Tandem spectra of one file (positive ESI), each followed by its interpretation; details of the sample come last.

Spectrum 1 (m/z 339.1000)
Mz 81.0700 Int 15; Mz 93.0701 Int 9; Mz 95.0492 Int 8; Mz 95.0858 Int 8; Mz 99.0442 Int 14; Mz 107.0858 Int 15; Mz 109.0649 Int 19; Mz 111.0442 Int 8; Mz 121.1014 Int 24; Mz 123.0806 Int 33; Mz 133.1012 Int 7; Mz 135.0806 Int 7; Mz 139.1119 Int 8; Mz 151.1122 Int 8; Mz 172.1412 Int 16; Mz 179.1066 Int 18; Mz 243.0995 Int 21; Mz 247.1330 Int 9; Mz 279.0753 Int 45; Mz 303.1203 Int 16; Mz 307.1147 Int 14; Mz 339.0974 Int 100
Fragments with one fitting formula: 151.1122 C10H15O+, 139.1119 C9H15O+, 135.0806 C9H11O+, 133.1012 C10H13+, 123.0806 C8H11O+, 121.1014 C9H13+, 111.0442 C6H7O2+, 109.0649 C7H9O+, 107.0858 C8H11+, 99.0442 C5H7O2+, 95.0858 C7H11+, 95.0492 C6H7O+, 93.0701 C7H9+, 81.0700 C6H9+. Formula: undetermined. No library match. RT 8.2 min.

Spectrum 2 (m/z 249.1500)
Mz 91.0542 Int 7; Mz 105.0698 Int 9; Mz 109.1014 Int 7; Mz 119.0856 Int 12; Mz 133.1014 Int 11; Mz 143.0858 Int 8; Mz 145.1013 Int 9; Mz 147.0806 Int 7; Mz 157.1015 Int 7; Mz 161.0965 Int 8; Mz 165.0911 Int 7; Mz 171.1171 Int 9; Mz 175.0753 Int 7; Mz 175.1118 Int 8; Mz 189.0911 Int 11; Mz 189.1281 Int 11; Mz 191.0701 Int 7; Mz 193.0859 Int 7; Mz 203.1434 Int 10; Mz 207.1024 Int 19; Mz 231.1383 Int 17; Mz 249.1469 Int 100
Mass differences fit C3H6 to 207.1024, CH2O2 to 203.1434, C2H4O2 to 189.1281. Fragments with one fitting formula: 171.1171 C13H15+, 157.1015 C12H13+, 145.1013 C11H13+, 143.0858 C11H11+, 133.1014 C10H13+, 119.0856 C9H11+, 109.1014 C8H13+, 105.0698 C8H9+, 91.0542 C7H7+. Commonly read as 91.0542 (benzyl or tropylium), though other structures fit. Formula: undetermined. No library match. RT 8.2 min.

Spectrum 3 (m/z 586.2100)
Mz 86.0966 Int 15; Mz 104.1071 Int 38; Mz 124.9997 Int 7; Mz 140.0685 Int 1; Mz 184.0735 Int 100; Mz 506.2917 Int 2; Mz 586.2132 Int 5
Fragments with one fitting formula: 104.1071 C5H14NO+, 86.0966 C5H12N+. Commonly read as 104.1071 (choline), though other structures fit. Tentative formulas, best first: C24H37NNaO14+ (94% of fragment height). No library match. RT 8.2 min.

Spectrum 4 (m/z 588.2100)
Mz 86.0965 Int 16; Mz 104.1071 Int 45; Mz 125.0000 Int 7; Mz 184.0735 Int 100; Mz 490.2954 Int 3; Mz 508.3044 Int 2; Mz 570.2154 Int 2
Fragments with one fitting formula: 104.1071 C5H14NO+, 86.0965 C5H12N+. Commonly read as 104.1071 (choline), though other structures fit. Formula: undetermined. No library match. RT 8.2 min.

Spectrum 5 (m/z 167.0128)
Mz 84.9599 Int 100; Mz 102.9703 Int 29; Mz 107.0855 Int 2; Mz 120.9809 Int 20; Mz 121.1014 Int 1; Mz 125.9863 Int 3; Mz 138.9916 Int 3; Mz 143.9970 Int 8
Likely inorganic or metal-containing ion. (p = 0.80). RT 8.3 min.

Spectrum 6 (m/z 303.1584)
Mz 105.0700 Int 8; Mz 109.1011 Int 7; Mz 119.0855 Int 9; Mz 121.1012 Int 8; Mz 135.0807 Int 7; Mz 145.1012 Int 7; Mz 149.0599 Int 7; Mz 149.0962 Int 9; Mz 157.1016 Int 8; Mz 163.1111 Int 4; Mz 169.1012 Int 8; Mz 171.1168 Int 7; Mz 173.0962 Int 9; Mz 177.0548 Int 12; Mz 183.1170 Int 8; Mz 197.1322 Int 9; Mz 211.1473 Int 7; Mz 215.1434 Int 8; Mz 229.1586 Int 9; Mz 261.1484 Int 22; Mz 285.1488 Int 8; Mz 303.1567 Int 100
Mass differences fit H2O to 285.1488, C2H2O to 261.1484, C2H2O3 to 229.1586, C6H10O4 to 157.1016. Tentative formulas, best first: C18H23O4+ (96% of fragment height). If C18H23O4+: fragments: 285.1488 C18H21O3+, 261.1484 C16H21O3+, 229.1586 C16H21O+, 215.1434 C15H19O+, 197.1322 C15H17+, 183.1170 C14H15+, 177.0548 C10H9O3+, 173.0962 C12H13O+, 171.1168 C13H15+, 169.1012 C13H13+, 163.1111 C11H15O+, 157.1016 C12H13+, 149.0962 C10H13O+, 149.0599 C9H9O2+, 145.1012 C11H13+, 135.0807 C9H11O+, 121.1012 C9H13+, 119.0855 C9H11+, 109.1011 C8H13+, 105.0700 C8H9+. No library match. RT 8.3 min.

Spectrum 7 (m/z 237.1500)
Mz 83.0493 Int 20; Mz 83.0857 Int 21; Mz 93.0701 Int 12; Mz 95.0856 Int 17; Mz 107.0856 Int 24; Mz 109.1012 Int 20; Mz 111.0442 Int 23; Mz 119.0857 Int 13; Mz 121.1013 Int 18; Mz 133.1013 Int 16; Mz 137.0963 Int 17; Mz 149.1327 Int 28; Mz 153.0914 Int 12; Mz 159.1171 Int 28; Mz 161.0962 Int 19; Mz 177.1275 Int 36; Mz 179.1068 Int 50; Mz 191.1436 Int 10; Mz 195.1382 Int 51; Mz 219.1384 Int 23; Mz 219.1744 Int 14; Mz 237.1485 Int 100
Ion C14H21O3+, likely [M+H]+ of C14H20O3; structure open. (p = 0.78). RT 8.3 min.
Fragment ions: 83.0493 C5H7O+; 83.0857 C6H11+; 93.0701 C7H9+; 95.0856 C7H11+; 107.0856 C8H11+; 109.1012 C8H13+; 111.0442 C6H7O2+; 119.0857 C9H11+; 121.1013 C9H13+; 133.1013 C10H13+; 137.0963 C9H13O+; 149.1327 C11H17+ (loss of C3H4O3); 153.0914 C9H13O2+ (loss of C5H8O); 159.1171 C12H15+ (loss of C2H6O3); 161.0962 C11H13O+ (loss of C3H8O2); 177.1275 C12H17O+ (loss of C2H4O2); 179.1068 C11H15O2+ (loss of C3H6O); 191.1436 C13H19O+ (loss of CH2O2); 195.1382 C12H19O2+ (loss of C2H2O); 219.1384 C14H19O2+ (loss of H2O); 237.1485 C14H21O3+ precursor

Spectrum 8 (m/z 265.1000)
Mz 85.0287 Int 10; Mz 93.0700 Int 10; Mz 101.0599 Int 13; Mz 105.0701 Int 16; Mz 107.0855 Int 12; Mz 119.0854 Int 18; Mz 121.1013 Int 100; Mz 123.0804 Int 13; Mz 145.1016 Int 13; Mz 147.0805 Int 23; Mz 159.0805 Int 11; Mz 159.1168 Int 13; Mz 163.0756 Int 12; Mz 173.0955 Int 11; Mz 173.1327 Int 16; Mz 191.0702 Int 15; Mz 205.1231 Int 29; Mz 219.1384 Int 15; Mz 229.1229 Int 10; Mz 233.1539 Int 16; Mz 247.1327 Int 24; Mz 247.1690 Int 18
Mass differences fit HCl to 229.1229. Fragments with one fitting formula: 173.1327 C13H17+, 159.1168 C12H15+, 145.1016 C11H13+, 123.0804 C8H11O+, 121.1013 C9H13+, 119.0854 C9H11+, 107.0855 C8H11+, 105.0701 C8H9+, 101.0599 C5H9O2+, 93.0700 C7H9+, 85.0287 C4H5O2+. Tentative formulas, best first: C15H18ClO2+ (71% of fragment height). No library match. RT 8.3 min.

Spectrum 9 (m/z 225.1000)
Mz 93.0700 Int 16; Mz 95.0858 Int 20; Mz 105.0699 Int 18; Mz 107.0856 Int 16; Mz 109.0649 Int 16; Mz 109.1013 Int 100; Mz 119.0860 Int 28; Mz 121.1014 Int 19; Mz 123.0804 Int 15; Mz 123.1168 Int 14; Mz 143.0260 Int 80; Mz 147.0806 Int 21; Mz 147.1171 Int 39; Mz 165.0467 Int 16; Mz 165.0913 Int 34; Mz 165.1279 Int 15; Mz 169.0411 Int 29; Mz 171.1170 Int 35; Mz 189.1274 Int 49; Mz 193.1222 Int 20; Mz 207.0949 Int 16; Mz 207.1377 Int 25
Fragments with one fitting formula: 165.0913 C10H13O2+, 123.0804 C8H11O+, 121.1014 C9H13+, 119.0860 C9H11+, 109.1013 C8H13+, 109.0649 C7H9O+, 107.0856 C8H11+, 105.0699 C8H9+, 95.0858 C7H11+, 93.0700 C7H9+. Formula: undetermined. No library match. RT 8.3 min.

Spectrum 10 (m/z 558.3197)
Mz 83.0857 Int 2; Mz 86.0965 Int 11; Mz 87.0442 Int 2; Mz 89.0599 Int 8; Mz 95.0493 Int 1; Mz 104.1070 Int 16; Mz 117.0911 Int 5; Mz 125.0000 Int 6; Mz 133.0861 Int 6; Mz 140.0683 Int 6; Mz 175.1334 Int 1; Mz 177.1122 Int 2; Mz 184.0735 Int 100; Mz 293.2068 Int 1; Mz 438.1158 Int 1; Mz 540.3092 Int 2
A weak lead: LPC 20:5;O, C28H48NO8P, [M+H]+. (p = 0.65). RT 8.3 min.
Fragment ions: 86.0965 C5H12N+; 104.1070 C5H14NO+; 117.0911 C6H13O2+; 125.0000 C2H6O4P+; 184.0735 C5H15NO4P+

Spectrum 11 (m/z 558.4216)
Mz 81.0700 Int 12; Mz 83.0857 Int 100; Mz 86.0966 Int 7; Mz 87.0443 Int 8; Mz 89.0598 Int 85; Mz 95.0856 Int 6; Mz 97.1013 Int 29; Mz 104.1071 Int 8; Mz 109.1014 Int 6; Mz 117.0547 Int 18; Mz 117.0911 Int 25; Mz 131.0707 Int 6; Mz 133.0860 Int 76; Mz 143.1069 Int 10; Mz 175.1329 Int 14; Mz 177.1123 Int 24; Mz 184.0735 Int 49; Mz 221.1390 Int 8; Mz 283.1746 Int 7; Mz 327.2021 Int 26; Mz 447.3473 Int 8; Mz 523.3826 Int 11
Fragments with one fitting formula: 143.1069 C8H15O2+, 133.0860 C6H13O3+, 131.0707 C6H11O3+, 117.0911 C6H13O2+, 117.0547 C5H9O3+, 109.1014 C8H13+, 104.1071 C5H14NO+, 97.1013 C7H13+, 95.0856 C7H11+, 89.0598 C4H9O2+, 87.0443 C4H7O2+, 86.0966 C5H12N+, 83.0857 C6H11+, 81.0700 C6H9+. Commonly read as 133.0860 (polyethylene glycol unit), 89.0598 (polyethylene glycol unit), though other structures fit. Formula: undetermined. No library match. RT 8.4 min.

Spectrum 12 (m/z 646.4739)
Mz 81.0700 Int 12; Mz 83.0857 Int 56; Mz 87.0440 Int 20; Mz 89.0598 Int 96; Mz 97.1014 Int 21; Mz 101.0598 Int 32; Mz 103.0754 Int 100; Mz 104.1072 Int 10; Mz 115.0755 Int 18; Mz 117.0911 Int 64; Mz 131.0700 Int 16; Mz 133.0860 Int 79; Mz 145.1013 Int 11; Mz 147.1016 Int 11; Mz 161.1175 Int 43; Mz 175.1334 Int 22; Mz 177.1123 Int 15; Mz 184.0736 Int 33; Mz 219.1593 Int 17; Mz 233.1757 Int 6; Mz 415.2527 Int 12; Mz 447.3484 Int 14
Fragments with one fitting formula: 161.1175 C8H17O3+, 147.1016 C7H15O3+, 145.1013 C11H13+, 133.0860 C6H13O3+, 131.0700 C6H11O3+, 117.0911 C6H13O2+, 115.0755 C6H11O2+, 104.1072 C5H14NO+, 103.0754 C5H11O2+, 101.0598 C5H9O2+, 97.1014 C7H13+, 89.0598 C4H9O2+, 87.0440 C4H7O2+, 83.0857 C6H11+, 81.0700 C6H9+. Commonly read as 133.0860 (polyethylene glycol unit), 89.0598 (polyethylene glycol unit), though other structures fit. Tentative formulas, best first: C35H68NO7S+ (97% of fragment height). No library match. RT 8.4 min.

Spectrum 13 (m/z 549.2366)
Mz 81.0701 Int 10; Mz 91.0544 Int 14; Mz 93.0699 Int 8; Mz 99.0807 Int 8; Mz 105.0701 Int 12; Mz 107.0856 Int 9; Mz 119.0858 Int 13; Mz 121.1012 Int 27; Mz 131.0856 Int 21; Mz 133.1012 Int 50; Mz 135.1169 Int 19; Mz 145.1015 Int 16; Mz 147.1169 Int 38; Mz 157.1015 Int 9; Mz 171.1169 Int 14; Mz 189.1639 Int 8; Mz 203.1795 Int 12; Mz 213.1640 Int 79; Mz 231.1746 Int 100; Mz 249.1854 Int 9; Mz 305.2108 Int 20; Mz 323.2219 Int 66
A weak lead: SQMG 16:4, C25H40O11S, [M+H]+. (p = 0.68). RT 8.4 min.
Fragment ions: 81.0701 C6H9+; 91.0544 C7H7+; 93.0699 C7H9+; 99.0807 C6H11O+; 105.0701 C8H9+; 107.0856 C8H11+; 119.0858 C9H11+; 121.1012 C9H13+; 131.0856 C10H11+; 133.1012 C10H13+; 135.1169 C10H15+; 145.1015 C11H13+; 147.1169 C11H15+; 157.1015 C12H13+; 171.1169 C13H15+; 189.1639 C14H21+; 203.1795 C15H23+; 213.1640 C16H21+; 231.1746 C16H23O+; 249.1854 C16H25O2+; 305.2108 C19H29O3+; 323.2219 C19H31O4+

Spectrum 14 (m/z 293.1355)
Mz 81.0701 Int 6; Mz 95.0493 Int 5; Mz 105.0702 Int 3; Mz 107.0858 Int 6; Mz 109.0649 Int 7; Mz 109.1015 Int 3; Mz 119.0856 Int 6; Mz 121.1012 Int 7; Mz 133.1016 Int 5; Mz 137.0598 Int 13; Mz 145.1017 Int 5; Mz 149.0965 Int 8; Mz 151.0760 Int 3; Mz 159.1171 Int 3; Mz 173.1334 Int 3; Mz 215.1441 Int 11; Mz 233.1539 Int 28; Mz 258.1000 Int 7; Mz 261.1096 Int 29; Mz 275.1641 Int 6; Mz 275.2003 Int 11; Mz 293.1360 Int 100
Tentative composition C14H22NaO5+. This ion alone may not settle the call. (p = 0.76). RT 8.4 min.
Fragment ions: 81.0701 C6H9+; 95.0493 C6H7O+; 105.0702 C8H9+; 107.0858 C8H11+; 109.0649 C7H9O+; 109.1015 C8H13+; 119.0856 C9H11+; 121.1012 C9H13+; 133.1016 C10H13+; 137.0598 C8H9O2+; 145.1017 C11H13+; 149.0965 C10H13O+; 151.0760 C9H11O2+; 159.1171 C12H15+; 173.1334 C13H17+; 261.1096 C13H18NaO4+ (loss of CH4O); 293.1360 C14H22NaO5+ precursor

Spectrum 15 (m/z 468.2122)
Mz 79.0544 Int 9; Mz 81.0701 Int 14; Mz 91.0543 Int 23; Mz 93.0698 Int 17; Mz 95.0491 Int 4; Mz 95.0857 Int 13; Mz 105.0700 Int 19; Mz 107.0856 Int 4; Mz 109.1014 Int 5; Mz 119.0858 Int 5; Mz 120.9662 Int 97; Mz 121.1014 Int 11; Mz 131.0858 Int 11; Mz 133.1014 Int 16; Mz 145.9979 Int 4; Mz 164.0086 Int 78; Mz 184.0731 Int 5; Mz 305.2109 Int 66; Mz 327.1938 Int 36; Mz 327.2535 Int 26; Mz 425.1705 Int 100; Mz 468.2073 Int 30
A weak lead: LPE 16:4, C21H36NO7P, [M+Na]+. This ion alone may not settle the call. (p = 0.77). RT 8.5 min.
Fragment ions: 79.0544 C6H7+; 81.0701 C6H9+; 91.0543 C7H7+; 93.0698 C7H9+; 95.0491 C6H7O+; 95.0857 C7H11+; 105.0700 C8H9+; 109.1014 C8H13+; 119.0858 C9H11+; 121.1014 C9H13+; 131.0858 C10H11+; 133.1014 C10H13+; 164.0086 C2H8NNaO4P+; 305.2109 C19H29O3+; 327.2535 C19H35O4+; 425.1705 C19H31NaO7P+ (loss of C2H5N); 468.2073 C21H36NNaO7P+ precursor

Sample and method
Organism or sample type: Pseudo-nitzschia subpacifica
MS platform: Q-Exactive
Preparation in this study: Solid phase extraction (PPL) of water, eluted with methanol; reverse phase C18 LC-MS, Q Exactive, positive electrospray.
Sample metadata: material: culture dissolved organic matter; extract: unfiltered
Data set: Pseudonitzschia Metabolomes
Keywords: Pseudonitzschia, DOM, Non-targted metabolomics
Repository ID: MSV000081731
